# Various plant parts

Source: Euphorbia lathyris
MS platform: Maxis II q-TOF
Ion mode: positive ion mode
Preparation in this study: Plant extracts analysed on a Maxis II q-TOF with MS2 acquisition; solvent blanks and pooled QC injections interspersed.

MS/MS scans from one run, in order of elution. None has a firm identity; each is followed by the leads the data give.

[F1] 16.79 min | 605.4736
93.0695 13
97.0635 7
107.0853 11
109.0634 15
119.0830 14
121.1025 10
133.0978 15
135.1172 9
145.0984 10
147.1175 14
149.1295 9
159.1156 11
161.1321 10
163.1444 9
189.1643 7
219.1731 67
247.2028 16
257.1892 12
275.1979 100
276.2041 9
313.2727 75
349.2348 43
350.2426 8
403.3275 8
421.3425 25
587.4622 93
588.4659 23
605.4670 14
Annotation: Best ion formula, uncertain: C37H65O6+.
Peaks:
  93.0695 C7H9+
  97.0635 C6H9O+
  107.0853 C8H11+
  109.0634 C7H9O+
  159.1156 C12H15+
  219.1731 C15H23O+
  247.2028 C17H27O+
  257.1892 C18H25O+
  275.1979 C18H27O2+
  313.2727 C19H37O3+
  349.2348 C21H33O4+
  587.4622 C37H63O5+ loss of H2O
  605.4670 precursor

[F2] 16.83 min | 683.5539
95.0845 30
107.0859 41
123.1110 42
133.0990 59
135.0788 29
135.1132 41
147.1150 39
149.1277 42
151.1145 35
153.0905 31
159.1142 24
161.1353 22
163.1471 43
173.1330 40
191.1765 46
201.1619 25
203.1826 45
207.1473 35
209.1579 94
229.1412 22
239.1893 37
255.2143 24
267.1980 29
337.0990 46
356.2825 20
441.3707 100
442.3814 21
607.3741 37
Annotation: Fragments with one fitting formula: 163.1471 C12H19+, 107.0859 C8H11+, 95.0845 C7H11+. Formula: undetermined. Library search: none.

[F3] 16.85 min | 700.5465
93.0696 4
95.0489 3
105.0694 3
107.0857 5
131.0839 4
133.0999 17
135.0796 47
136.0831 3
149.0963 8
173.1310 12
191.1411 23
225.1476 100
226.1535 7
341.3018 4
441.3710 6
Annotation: Best ion formula, uncertain: C43H74NO6+.
Peaks:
  93.0696 C7H9+
  107.0857 C8H11+
  135.0796 C9H11O+
  149.0963 C10H13O+
  173.1310 C13H17+
  191.1411 C13H19O+
  225.1476 C13H21O3+
  341.3018 C21H41O3+
  441.3710 C30H49O2+

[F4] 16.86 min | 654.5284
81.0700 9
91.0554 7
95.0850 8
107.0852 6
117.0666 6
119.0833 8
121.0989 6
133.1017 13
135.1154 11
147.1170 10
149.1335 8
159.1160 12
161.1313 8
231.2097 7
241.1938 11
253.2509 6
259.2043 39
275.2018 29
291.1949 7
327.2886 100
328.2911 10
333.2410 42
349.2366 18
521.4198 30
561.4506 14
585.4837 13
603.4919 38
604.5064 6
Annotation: Best ion formula, uncertain: C38H72NO7+.
Peaks:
  81.0700 C6H9+
  95.0850 C7H11+
  107.0852 C8H11+
  135.1154 C10H15+
  147.1170 C11H15+
  159.1160 C12H15+
  231.2097 C17H27+
  241.1938 C18H25+
  253.2509 C17H33O+
  259.2043 C18H27O+
  291.1949 C18H27O3+
  327.2886 C20H39O3+
  333.2410 C21H33O3+
  349.2366 C21H33O4+
  561.4506 C35H61O5+ loss of C3H11NO2

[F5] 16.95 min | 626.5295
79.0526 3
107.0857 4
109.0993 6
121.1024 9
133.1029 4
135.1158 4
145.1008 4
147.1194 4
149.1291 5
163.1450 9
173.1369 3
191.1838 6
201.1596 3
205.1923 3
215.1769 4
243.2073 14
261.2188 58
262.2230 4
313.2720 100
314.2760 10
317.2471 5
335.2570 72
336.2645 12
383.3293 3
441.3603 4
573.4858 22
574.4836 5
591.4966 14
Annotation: Best ion formula, uncertain: C37H72NO6+.
Peaks:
  135.1158 C10H15+
  145.1008 C11H13+
  215.1769 C16H23+
  261.2188 C18H29O+
  313.2720 C19H37O3+
  317.2471 C21H33O2+
  335.2570 C21H35O3+
  573.4858 C37H65O4+ loss of 2 H2O + NH3
  591.4966 C37H67O5+ loss of H2O + NH3

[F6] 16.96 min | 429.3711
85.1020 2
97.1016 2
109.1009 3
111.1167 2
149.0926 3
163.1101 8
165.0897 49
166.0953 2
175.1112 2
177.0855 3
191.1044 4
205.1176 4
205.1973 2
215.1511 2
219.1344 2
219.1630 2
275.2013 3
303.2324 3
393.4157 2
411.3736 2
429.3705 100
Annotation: Ion formula C29H49O2+; adduct and structure open. A better scan would help confirm this.
Peaks:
  97.1016 C7H13+
  109.1009 C8H13+
  163.1101 C11H15O+
  165.0897 C10H13O2+
  175.1112 C12H15O+
  191.1044 C12H15O2+
  429.3705 precursor

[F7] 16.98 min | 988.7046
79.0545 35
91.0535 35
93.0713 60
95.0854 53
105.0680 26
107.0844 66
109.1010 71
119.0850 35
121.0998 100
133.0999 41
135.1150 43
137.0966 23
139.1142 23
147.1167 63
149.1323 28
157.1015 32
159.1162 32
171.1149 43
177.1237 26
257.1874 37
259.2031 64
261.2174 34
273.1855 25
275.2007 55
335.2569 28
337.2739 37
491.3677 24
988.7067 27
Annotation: Fragments with one fitting formula: 159.1162 C12H15+, 147.1167 C11H15+, 119.0850 C9H11+, 109.1010 C8H13+, 107.0844 C8H11+, 95.0854 C7H11+, 91.0535 C7H7+, 79.0545 C6H7+. Commonly read as 91.0535 (benzyl or tropylium), though other structures fit. Formula: undetermined. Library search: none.

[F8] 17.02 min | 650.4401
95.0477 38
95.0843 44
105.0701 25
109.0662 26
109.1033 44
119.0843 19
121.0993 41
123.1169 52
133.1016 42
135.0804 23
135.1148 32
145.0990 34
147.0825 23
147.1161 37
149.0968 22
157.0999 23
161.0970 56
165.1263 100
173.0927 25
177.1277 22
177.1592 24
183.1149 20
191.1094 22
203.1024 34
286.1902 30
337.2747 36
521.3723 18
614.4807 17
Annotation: Fragments with one fitting formula: 157.0999 C12H13+, 147.1161 C11H15+, 135.0804 C9H11O+, 123.1169 C9H15+, 119.0843 C9H11+, 105.0701 C8H9+, 95.0843 C7H11+. Formula: undetermined. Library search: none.

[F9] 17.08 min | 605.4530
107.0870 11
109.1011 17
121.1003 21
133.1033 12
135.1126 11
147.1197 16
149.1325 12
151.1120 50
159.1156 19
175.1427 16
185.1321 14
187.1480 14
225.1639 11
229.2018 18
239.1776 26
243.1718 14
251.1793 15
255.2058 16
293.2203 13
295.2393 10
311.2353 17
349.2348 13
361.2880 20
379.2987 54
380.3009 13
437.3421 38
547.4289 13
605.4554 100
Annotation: Best ion formula, uncertain: C40H61O4+.

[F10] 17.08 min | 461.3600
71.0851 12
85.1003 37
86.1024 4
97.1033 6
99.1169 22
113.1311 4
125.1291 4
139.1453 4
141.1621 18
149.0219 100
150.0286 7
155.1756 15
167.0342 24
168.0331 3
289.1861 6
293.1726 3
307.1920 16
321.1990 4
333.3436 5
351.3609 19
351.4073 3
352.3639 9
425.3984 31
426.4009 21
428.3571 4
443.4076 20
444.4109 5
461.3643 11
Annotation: Ion C29H49O4+, likely [M+H]+ of C29H48O4; structure open. Likely class: Benzene and substituted derivatives.
Peaks:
  71.0851 C5H11+
  85.1003 C6H13+
  99.1169 C7H15+
  113.1311 C8H17+
  141.1621 C10H21+
  149.0219 C8H5O3+
  461.3643 precursor

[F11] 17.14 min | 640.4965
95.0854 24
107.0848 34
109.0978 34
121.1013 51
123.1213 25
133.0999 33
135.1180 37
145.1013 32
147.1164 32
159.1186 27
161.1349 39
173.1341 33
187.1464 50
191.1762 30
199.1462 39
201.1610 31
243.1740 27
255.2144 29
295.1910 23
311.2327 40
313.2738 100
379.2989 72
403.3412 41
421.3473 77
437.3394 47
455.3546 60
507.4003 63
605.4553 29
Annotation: Fragments with one fitting formula: 147.1164 C11H15+, 145.1013 C11H13+, 107.0848 C8H11+, 95.0854 C7H11+. Formula: undetermined. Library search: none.

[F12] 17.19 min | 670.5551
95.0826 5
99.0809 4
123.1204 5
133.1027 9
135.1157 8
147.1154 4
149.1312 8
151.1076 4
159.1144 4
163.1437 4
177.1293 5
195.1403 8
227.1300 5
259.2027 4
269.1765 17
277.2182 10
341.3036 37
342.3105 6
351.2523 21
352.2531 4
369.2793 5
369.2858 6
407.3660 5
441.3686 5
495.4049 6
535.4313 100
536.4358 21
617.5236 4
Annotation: Fragments with one fitting formula: 135.1157 C10H15+. Formula: undetermined. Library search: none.

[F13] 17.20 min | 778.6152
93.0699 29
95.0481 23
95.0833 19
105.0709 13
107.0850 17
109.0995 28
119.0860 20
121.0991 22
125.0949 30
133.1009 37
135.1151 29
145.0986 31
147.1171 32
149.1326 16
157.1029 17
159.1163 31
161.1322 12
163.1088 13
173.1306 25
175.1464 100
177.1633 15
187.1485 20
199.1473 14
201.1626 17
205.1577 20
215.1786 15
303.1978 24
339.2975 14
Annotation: Best ion formula, uncertain: C46H84NO8+.
Peaks:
  93.0699 C7H9+
  95.0481 C6H7O+
  107.0850 C8H11+
  125.0949 C8H13O+
  135.1151 C10H15+
  159.1163 C12H15+
  173.1306 C13H17+
  175.1464 C13H19+
  177.1633 C13H21+
  199.1473 C15H19+
  201.1626 C15H21+
  205.1577 C14H21O+
  215.1786 C16H23+
  303.1978 C22H25N+•

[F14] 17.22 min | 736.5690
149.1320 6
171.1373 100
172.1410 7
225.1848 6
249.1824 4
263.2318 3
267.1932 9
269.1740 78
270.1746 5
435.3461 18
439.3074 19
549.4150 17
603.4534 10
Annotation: Best ion formula, uncertain: C43H78NO8+.
Peaks:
  171.1373 C10H19O2+
  225.1848 C14H25O2+
  249.1824 C16H25O2+
  267.1932 C16H27O3+
  269.1740 C15H25O4+
  435.3461 C27H47O4+
  549.4150 C33H57O6+ loss of C10H21NO2

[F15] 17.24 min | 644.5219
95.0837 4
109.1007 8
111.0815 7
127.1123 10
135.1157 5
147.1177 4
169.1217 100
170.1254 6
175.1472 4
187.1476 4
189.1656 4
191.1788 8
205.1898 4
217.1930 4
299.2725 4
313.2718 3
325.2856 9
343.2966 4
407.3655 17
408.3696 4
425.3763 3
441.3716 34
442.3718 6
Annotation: Ion C40H70NO5+, likely [M+NH4]+ of C40H66O5; structure open. A better scan would help confirm this.
Peaks:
  109.1007 C8H13+
  135.1157 C10H15+
  169.1217 C10H17O2+
  191.1788 C14H23+
  325.2856 C24H37+
  343.2966 C24H39O+
  407.3655 C30H47+
  441.3716 C30H49O2+

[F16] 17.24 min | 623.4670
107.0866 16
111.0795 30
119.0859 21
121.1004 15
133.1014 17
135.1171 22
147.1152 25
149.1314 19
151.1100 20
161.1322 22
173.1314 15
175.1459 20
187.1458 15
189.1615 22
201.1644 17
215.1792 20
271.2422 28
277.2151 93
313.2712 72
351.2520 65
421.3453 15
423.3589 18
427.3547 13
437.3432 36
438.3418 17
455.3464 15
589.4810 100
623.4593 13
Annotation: Best ion formula, uncertain: C40H63O5+. A better scan would help confirm this.
Peaks:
  111.0795 C7H11O+
  119.0859 C9H11+
  135.1171 C10H15+
  147.1152 C11H15+
  151.1100 C10H15O+
  173.1314 C13H17+
  187.1458 C14H19+
  189.1615 C14H21+
  215.1792 C16H23+
  271.2422 C20H31+
  277.2151 C18H29O2+
  313.2712 C19H37O3+
  351.2520 C21H35O4+
  421.3453 C30H45O+
  423.3589 C30H47O+
  427.3547 C29H47O2+ loss of C11H16O3
  455.3464 C30H47O3+ loss of C10H16O2
  623.4593 precursor

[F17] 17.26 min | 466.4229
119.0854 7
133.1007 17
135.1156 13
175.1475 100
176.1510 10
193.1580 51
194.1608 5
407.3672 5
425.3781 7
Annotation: Ion C29H56NO3+, likely [M+NH4]+ of C29H52O3; structure open.
Peaks:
  119.0854 C9H11+
  135.1156 C10H15+
  175.1475 C13H19+
  193.1580 C13H21O+
Chance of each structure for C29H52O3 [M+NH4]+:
  CCCCCCCCCCCCCCCC(=O)OC1CC(C)=C(CCC(C)=O)C(C)(C)C1 (in silico): 0.11
  not listed: 0.89

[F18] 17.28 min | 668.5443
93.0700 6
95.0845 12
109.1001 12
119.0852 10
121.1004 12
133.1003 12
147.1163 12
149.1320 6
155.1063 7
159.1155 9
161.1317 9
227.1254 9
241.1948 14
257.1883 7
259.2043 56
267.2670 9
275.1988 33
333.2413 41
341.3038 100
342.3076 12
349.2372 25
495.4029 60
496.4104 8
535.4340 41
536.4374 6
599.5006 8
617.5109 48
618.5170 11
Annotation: Best ion formula, uncertain: C39H74NO7+.
Peaks:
  93.0700 C7H9+
  95.0845 C7H11+
  109.1001 C8H13+
  119.0852 C9H11+
  147.1163 C11H15+
  155.1063 C9H15O2+
  159.1155 C12H15+
  227.1254 C12H19O4+
  241.1948 C18H25+
  257.1883 C18H25O+
  259.2043 C18H27O+
  267.2670 C18H35O+
  275.1988 C18H27O2+
  333.2413 C21H33O3+
  341.3038 C21H41O3+
  349.2372 C21H33O4+
  495.4029 C30H55O5+ loss of C9H19NO2
  535.4340 C33H59O5+ loss of C6H15NO2

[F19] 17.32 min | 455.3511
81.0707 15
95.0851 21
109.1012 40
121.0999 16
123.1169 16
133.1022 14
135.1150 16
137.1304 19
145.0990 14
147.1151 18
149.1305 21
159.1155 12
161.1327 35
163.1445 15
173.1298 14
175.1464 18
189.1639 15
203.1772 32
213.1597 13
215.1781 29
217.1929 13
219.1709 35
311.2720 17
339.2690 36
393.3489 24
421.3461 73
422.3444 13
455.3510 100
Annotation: Ion formula C30H47O3+; adduct and structure open.
Peaks:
  95.0851 C7H11+
  109.1012 C8H13+
  123.1169 C9H15+
  135.1150 C10H15+
  147.1151 C11H15+
  159.1155 C12H15+
  175.1464 C13H19+
  189.1639 C14H21+
  203.1772 C15H23+
  215.1781 C16H23+
  217.1929 C16H25+
  311.2720 C23H35+ loss of C7H12O3
  393.3489 C29H45+ loss of CH2O3
  455.3510 precursor
